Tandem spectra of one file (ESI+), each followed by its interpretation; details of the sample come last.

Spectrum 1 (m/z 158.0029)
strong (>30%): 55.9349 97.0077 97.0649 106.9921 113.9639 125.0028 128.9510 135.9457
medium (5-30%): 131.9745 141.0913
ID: Likely iron adduct ion: FeC5H10O2+. Estimated probability 0.97. It comes off at 1.3 min.

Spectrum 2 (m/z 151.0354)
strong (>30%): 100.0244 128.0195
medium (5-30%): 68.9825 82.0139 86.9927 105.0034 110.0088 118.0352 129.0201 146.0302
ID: Likely magnesium adduct ion: MgC5H7N2O2+. Estimated probability 0.79. It comes off at 1.3 min.

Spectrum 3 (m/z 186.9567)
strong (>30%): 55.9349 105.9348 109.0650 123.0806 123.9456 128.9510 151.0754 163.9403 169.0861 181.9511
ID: Likely iron adduct ion: FeC4H5NO4+. Estimated probability 0.88. It comes off at 1.3 min.

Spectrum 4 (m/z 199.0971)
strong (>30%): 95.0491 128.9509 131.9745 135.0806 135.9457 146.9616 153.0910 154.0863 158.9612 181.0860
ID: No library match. Formula: undetermined. Precursor loses H2O to 181.0860, CH2O2 to 153.0910, CH2O2 + H2O to 135.0806. By mass alone: 154.0863 C8H12NO2+, 135.0806 C9H11O+, 95.0491 C6H7O+. It comes off at 1.4 min.

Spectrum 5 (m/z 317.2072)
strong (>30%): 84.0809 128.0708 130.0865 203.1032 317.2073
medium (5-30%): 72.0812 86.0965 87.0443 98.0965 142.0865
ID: Likely formula C15H28N2O5 ([M+H]+, ion C15H29N2O5+). Estimated probability 0.87. It comes off at 1.3 min.
Peak formulas, by exact mass: 72.0812 = C4H10N+; 84.0809 = C5H10N+; 86.0965 = C5H12N+; 87.0443 = C4H7O2+; 98.0965 = C6H12N+; 128.0708 = C6H10NO2+; 130.0865 = C6H12NO2+; 142.0865 = C7H12NO2+; 203.1032 = C8H15N2O4+; 317.2073 = precursor

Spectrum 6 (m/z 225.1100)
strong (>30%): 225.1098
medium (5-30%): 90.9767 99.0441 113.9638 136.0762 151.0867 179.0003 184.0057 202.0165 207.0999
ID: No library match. Formula: undetermined. Precursor loses H2O to 207.0999. By mass alone: 151.0867 C8H11N2O+, 99.0441 C5H7O2+. It comes off at 1.3 min.

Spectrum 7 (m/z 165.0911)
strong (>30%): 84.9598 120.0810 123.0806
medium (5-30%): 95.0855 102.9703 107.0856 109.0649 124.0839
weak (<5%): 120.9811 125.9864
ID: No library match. Formula: undetermined. Precursor loses C2H2O to 123.0806. By mass alone: 123.0806 C8H11O+, 120.0810 C8H10N+, 109.0649 C7H9O+, 107.0856 C8H11+, 95.0855 C7H11+. It comes off at 1.3 min.

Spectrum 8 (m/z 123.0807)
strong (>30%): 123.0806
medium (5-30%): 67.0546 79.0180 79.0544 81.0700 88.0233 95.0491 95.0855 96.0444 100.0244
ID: Likely formula C8H10O ([M+H]+, ion C8H11O+). Estimated probability 0.83. It comes off at 1.3 min.
Chance of each structure for C8H10O [M+H]+: 0.12 1-Phenylethanol, CC(O)c1ccccc1; 0.05 2-Phenylethanol, OCCc1ccccc1; 0.05 2-Methylbenzyl alcohol, Cc1ccccc1CO; 0.78 something else
Peak formulas, by exact mass: 67.0546 = C5H7+ (loss of C3H4O); 79.0180 = C5H3O+ (loss of C3H8); 79.0544 = C6H7+ (loss of C2H4O); 81.0700 = C6H9+ (loss of C2H2O); 95.0491 = C6H7O+ (loss of C2H4); 95.0855 = C7H11+ (loss of CO); 123.0806 = precursor
